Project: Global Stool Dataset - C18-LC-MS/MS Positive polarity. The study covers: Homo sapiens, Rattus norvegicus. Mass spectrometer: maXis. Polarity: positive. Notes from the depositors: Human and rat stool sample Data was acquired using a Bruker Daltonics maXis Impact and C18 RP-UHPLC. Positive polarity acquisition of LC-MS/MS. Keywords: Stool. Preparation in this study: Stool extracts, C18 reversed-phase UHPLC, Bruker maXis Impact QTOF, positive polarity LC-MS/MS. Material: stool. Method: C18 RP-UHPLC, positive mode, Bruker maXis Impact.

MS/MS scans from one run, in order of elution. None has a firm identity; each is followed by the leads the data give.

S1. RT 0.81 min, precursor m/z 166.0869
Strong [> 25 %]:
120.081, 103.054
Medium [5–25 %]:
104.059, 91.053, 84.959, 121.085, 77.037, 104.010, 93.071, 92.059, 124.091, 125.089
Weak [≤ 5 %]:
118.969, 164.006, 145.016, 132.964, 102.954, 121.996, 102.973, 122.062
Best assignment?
[M+H]+ of C9H11NO2, probably Phenylalanine, NC(Cc1ccccc1)C(=O)O. This scan alone may not settle the call. (p = 0.76).
Candidates for C9H11NO2 [M+H]+, with the chance of each: Phenylalanine, NC(Cc1ccccc1)C(=O)O (76%) | none of these (24%)
Annotated peaks: 120.081: C8H10N+ phenylalanine immonium | 103.054: C8H7+ | 93.071: C7H9+ (piece *Cc1ccccc1) | 91.053: C7H7+ benzyl/tropylium | 77.037: C6H5+ phenyl

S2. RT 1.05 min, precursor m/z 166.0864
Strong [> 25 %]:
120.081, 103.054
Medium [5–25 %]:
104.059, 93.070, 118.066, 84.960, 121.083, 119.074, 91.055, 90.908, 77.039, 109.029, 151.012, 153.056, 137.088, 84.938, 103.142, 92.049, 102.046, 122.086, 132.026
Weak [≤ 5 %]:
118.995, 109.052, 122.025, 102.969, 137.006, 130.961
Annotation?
Tentatively Phenylalanine, NC(Cc1ccccc1)C(=O)O (C9H11NO2, [M+H]+). (p = 0.65).
Candidates for C9H11NO2 [M+H]+, with the chance of each: Phenylalanine, NC(Cc1ccccc1)C(=O)O (65%) | none of these (35%)
Annotated peaks: 120.081: C8H10N+ | 118.066: C8H8N+ | 109.029: C6H5O2+ | 103.054: C8H7+ | 93.070: C7H9+ | 92.049: C6H6N+ | 91.055: C7H7+ | 77.039: C6H5+

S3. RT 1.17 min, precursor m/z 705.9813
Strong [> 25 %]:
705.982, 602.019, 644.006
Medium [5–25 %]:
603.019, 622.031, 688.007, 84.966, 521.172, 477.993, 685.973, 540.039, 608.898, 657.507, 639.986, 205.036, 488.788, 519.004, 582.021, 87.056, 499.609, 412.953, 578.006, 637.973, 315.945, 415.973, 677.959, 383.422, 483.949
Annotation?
Neutral losses: HF to 685.973. Low-mass fragments fit 87.056 C3H7N2O+. Formula: undetermined. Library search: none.

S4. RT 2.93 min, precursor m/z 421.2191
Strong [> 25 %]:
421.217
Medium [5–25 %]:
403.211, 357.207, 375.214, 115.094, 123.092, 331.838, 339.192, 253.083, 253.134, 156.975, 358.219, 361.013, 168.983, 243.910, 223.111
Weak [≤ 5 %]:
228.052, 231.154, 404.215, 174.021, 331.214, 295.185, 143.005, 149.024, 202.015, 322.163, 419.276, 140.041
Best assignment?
Best ion formula, uncertain: C21H34NaO7+. This scan alone may not settle the call.

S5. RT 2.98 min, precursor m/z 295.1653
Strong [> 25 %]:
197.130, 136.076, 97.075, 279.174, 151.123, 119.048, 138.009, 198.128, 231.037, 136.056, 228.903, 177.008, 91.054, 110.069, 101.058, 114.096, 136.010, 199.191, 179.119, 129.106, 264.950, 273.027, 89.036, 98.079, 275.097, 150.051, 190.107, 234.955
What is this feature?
Best ion formula, uncertain: C15H23N2O4+. The call may need more than this one scan. Much of the strong signal is not assigned to this ion.

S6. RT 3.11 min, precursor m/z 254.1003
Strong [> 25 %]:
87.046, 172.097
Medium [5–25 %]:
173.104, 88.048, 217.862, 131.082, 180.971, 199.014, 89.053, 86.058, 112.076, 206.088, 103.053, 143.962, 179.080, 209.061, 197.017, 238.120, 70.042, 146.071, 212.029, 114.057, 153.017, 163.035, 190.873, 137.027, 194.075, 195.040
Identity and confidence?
Likely formula C10H17NO5 ([M+Na]+, ion C10H17NNaO5+). This ion alone may not settle the call. (p = 0.76).
Annotated peaks: 172.097: C8H14NO3+ | 163.035: C7H8NaO3+ | 153.017: C7H5O4+ | 112.076: C6H10NO+ | 103.053: C8H7+

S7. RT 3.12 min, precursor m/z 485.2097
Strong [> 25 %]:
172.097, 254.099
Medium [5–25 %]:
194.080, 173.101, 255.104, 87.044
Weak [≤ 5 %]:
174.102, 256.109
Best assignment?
Best ion formula, uncertain: C20H34N2NaO10+. (p = 0.89).
Annotated peaks: 254.099: C10H17NNaO5+ | 194.080: C10H12NO3+ | 172.097: C8H14NO3+ | 87.044: C4H7O2+

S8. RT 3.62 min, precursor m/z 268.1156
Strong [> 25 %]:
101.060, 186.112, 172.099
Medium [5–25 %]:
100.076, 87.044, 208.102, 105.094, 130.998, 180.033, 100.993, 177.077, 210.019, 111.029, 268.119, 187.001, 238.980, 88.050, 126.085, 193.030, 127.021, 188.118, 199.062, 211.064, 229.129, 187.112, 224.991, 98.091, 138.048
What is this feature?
Best ion formula, uncertain: C11H19NNaO5+. This ion alone may not settle the call. (p = 0.75).
Annotated peaks: 186.112: C9H16NO3+ | 177.077: C7H13O5+ | 130.998: C4H3O5+ | 111.029: C2H7O5+ | 101.060: C5H9O2+ | 100.076: C5H10NO+ | 87.044: C4H7O2+

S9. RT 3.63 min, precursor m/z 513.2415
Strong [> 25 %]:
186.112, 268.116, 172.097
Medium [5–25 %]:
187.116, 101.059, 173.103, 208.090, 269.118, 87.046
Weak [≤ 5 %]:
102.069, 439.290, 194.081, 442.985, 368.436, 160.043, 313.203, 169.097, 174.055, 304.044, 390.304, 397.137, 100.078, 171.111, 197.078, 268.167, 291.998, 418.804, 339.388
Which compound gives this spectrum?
Best ion formula, uncertain: C22H38N2NaO10+. (p = 0.78).
Annotated peaks: 186.112: C9H16NO3+ | 172.097: C8H14NO3+ | 101.059: C5H9O2+

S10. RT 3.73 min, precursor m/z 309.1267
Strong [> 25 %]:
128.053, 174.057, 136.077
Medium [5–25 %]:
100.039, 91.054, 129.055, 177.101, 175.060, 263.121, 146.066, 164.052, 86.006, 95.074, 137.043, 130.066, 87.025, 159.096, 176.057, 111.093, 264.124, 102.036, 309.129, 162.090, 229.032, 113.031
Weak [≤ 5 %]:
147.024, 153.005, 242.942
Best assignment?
[M+H]+ of C15H20N2O3S, probably benzylpenilloic acid, CC1(C)SC(CNC(=O)Cc2ccccc2)NC1C(=O)O. Class: Carboxylic acids and derivatives. (p = 0.75).
Candidates for C15H20N2O3S [M+H]+, with the chance of each: benzylpenilloic acid, CC1(C)SC(CNC(=O)Cc2ccccc2)NC1C(=O)O (75%) | none of these (25%)
Annotated peaks: 309.129: C15H21N2O3S+ precursor | 263.121: C14H19N2OS+ | 177.101: C10H13N2O+ | 174.057: C7H12NO2S+ (piece *CC1NC(C(=O)O)C(C)(C)S1) | 164.052: C9H10NS+ | 162.090: C10H12NO+ | 159.096: C7H15N2S+ | 137.043: C8H9S+ | 136.077: C8H10NO+ (piece *NC(=O)Cc1ccccc1) | 130.066: C9H8N+ | 128.053: C6H10NS+ | 100.039: C4H6NO2+ | 91.054: C7H7+ benzyl/tropylium | 87.025: C4H7S+ | 86.006: C3H4NS+

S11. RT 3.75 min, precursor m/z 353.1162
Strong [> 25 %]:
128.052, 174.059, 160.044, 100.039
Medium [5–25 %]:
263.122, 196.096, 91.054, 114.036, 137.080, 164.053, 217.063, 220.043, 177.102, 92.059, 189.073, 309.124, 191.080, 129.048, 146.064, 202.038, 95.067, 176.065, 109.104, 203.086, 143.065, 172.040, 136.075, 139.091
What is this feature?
Tentatively Benzylpenicilloic acid, CC1(C)SC(C(NC(=O)Cc2ccccc2)C(=O)O)NC1C(=O)O (C16H20N2O5S, [M+H]+). Class: Carboxylic acids and derivatives. (p = 0.64).
Candidates for C16H20N2O5S [M+H]+, with the chance of each: Benzylpenicilloic acid, CC1(C)SC(C(NC(=O)Cc2ccccc2)C(=O)O)NC1C(=O)O (64%) | CC1(C)C(C(=O)O)N2C(=O)C(NC(=O)Cc3ccccc3)C2[SH]1O (7%) | none of these (29%)
Annotated peaks: 309.124: C15H21N2O3S+ | 263.122: C14H19N2OS+ | 220.043: C11H10NO2S+ | 217.063: C8H13N2O3S+ | 196.096: C10H14NO3+ | 191.080: C10H11N2O2+ | 189.073: C12H13S+ | 177.102: C10H13N2O+ | 174.059: C7H12NO2S+ | 172.040: C10H6NO2+ | 164.053: C9H10NS+ | 146.064: C6H12NOS+ | 143.065: C6H11N2S+ | 137.080: C5H13O4+ | 136.075: C8H10NO+ | 129.048: C5H9N2S+ | 128.052: C6H10NS+ | 114.036: C5H8NS+ | 100.039: C4H6NO2+ | 91.054: C7H7+

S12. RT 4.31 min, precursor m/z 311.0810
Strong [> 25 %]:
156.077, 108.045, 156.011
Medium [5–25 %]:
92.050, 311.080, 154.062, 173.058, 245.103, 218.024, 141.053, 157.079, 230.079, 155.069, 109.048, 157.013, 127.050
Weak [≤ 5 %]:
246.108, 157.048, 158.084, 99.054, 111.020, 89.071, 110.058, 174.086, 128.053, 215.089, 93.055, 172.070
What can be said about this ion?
[M+H]+ of C12H14N4O4S, probably Sulfadimethoxine, COc1cc(NS(=O)(=O)c2ccc(N)cc2)nc(OC)n1. Class: Benzene and substituted derivatives. (p = 0.78).
Candidates for C12H14N4O4S [M+H]+, with the chance of each: Sulfadimethoxine, COc1cc(NS(=O)(=O)c2ccc(N)cc2)nc(OC)n1 (78%) | sulphamoprine, COc1cc(OC)nc(NS(=O)(=O)c2ccc(N)cc2)n1 (9%) | Sulfadoxine, COc1ncnc(NS(=O)(=O)c2ccc(N)cc2)c1OC (5%) | none of these (8%)
Annotated peaks: 311.080: C12H15N4O4S+ precursor | 245.103: C12H13N4O2+ | 218.024: C6H8N3O4S+ (piece *S(=O)(=O)Nc1cc(OC)nc(OC)n1) | 156.077: C6H10N3O2+ (piece *Nc1cc(OC)nc(OC)n1) | 156.011: C6H6NO2S+ (piece *S(=O)(=O)c1ccc(N)cc1) | 155.069: C8H11O3+ | 127.050: C5H7N2O2+ | 108.045: C6H6NO+ | 92.050: C6H6N+ (piece *c1ccc(N)cc1)

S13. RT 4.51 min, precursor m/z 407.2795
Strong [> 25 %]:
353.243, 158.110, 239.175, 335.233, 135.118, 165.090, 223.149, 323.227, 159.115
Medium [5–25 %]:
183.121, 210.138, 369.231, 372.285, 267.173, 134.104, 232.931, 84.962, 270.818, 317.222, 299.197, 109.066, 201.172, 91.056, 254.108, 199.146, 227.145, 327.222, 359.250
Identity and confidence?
Ion formula C24H39O5+; adduct and structure open. This scan alone may not settle the call. Much of the strong signal is not assigned to this ion.

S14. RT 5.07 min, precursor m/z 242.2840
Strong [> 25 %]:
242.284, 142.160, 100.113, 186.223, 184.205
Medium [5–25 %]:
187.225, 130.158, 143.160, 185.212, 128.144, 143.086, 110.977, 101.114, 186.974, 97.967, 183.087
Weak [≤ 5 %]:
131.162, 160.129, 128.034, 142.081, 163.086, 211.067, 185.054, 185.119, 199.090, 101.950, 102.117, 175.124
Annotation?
Ion formula C16H36N+; adduct and structure open. This scan alone may not settle the call. (p = 0.90).
Annotated peaks: 242.284: C16H36N+ precursor | 186.223: C12H28N+ | 184.205: C12H26N+ | 142.160: C9H20N+ | 130.158: C8H20N+ | 128.144: C8H18N+ | 100.113: C6H14N+

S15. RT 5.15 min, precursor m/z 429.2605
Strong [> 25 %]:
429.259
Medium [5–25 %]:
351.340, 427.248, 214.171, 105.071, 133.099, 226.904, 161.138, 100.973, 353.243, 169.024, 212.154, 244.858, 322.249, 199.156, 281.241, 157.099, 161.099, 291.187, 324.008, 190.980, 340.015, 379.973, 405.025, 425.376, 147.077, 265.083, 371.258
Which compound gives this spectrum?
Best ion formula, uncertain: C24H38NaO5+. This ion alone may not settle the call.

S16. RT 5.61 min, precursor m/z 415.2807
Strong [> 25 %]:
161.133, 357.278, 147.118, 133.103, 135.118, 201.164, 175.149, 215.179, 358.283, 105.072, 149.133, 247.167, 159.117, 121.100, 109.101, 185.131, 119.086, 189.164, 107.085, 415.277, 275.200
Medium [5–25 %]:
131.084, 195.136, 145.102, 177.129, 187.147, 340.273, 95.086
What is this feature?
[M+Na]+ of C24H40O4; probably ChenoDeoxyCholic acid, CC(CCC(=O)O)C1CCC2C3C(O)CC4CC(O)CCC4(C)C3CCC12C or a near isomer. Class: Steroids and steroid derivatives. (p = 0.90).
Candidates for C24H40O4 [M+Na]+, with the chance of each: Deoxycholic acid, CC(CCC(=O)O)C1CCC2C3CCC4CC(O)CCC4(C)C3CC(O)C12C (30%) | ChenoDeoxyCholic acid, CC(CCC(=O)O)C1CCC2C3C(O)CC4CC(O)CCC4(C)C3CCC12C (6%) | CC(CCC(=O)O)C1CCC2C3CCC4CC(O)CCC4(C)C3C(O)CC12C (5%) | Hyodeoxycholic acid, CC(CCC(=O)O)C1CCC2C3CC(O)C4CC(O)CCC4(C)C3CCC12C (3%) | none of these (56%)
Annotated peaks: 415.277: C24H40NaO4+ precursor | 275.200: C18H27O2+ | 215.179: C16H23+ | 201.164: C15H21+ | 189.164: C14H21+ | 187.147: C14H19+ | 185.131: C14H17+ | 161.133: C12H17+ | 159.117: C12H15+ | 149.133: C11H17+ | 145.102: C11H13+ | 131.084: C10H11+ | 121.100: C9H13+ | 119.086: C9H11+ | 109.101: C8H13+ | 107.085: C8H11+ | 95.086: C7H11+

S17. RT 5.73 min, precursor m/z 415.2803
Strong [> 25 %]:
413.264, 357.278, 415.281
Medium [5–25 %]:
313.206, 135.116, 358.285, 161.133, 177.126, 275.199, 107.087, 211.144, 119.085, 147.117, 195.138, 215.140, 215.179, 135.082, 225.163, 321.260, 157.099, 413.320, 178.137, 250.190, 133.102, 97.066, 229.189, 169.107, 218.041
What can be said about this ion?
Best ion formula, uncertain: C24H40NaO4+. This scan alone may not settle the call.

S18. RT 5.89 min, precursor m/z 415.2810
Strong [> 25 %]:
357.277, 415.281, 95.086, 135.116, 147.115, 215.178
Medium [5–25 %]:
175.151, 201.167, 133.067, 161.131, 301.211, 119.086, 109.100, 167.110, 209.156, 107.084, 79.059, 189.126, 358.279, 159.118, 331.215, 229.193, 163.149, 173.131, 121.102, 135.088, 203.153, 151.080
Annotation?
Tentatively ChenoDeoxyCholic acid, CC(CCC(=O)O)C1CCC2C3C(O)CC4CC(O)CCC4(C)C3CCC12C or a related isomer (C24H40O4, [M+Na]+). Class: Steroids and steroid derivatives. (p = 0.58).
Candidates for C24H40O4 [M+Na]+, with the chance of each: Hyodeoxycholic acid, CC(CCC(=O)O)C1CCC2C3CC(O)C4CC(O)CCC4(C)C3CCC12C (7%) | Deoxycholic acid, CC(CCC(=O)O)C1CCC2C3CCC4CC(O)CCC4(C)C3CC(O)C12C (5%) | ChenoDeoxyCholic acid, CC(CCC(=O)O)C1CCC2C3C(O)CC4CC(O)CCC4(C)C3CCC12C (4%) | CC(CCC(=O)O)C1CCC2C3CCC4CC(O)CCC4(C)C3C(O)CC12C (3%) | none of these (81%)
Annotated peaks: 415.281: C24H40NaO4+ precursor | 301.211: C18H30NaO2+ | 189.126: C13H17O+ | 173.131: C13H17+ | 163.149: C12H19+ | 161.131: C12H17+ | 159.118: C12H15+ | 135.116: C10H15+ | 119.086: C9H11+ | 95.086: C7H11+

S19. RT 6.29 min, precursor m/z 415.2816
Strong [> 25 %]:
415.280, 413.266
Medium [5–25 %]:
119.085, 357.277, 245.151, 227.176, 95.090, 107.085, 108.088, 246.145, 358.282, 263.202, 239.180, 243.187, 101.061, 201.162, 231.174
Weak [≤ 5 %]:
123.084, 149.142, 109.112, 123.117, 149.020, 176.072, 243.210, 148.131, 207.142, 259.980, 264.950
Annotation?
Ion formula C24H40NaO4+; adduct and structure open. This scan alone may not settle the call.
